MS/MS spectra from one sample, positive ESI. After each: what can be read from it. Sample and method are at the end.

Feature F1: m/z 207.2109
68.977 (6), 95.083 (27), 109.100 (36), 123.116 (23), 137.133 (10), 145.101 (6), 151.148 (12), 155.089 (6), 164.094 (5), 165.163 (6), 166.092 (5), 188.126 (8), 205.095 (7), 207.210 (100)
Best ion formula, uncertain: C15H27+. RT = 321 s

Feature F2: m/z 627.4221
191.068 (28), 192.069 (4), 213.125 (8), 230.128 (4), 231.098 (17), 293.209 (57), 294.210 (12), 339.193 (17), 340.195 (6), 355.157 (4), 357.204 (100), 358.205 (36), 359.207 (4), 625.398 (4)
Best ion formula, uncertain: C36H60NaO7+. Confidence 0.52. RT = 325 s.
Peak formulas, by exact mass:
- 191.068: C9H12NaO3+
- 231.098: C12H16NaO3+

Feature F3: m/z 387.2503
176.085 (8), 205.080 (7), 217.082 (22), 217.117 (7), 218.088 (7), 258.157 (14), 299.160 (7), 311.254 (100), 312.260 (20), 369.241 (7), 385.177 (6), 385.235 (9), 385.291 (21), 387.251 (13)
Best ion formula, uncertain: C22H36NaO4+. RT = 405 s

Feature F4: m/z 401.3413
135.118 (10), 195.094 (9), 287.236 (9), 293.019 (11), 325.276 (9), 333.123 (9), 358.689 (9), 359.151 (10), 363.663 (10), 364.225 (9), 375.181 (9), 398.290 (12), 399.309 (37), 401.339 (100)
Best ion formula, uncertain: C27H45O2+. RT = 492 s

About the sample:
Sample origin: Cyanobacteria
MS platform: maXis
Preparation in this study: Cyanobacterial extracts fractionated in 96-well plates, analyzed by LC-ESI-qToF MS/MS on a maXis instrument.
Run details: method: LC-ESI-qToF MS/MS, maXis
Project: Cyanobacteria
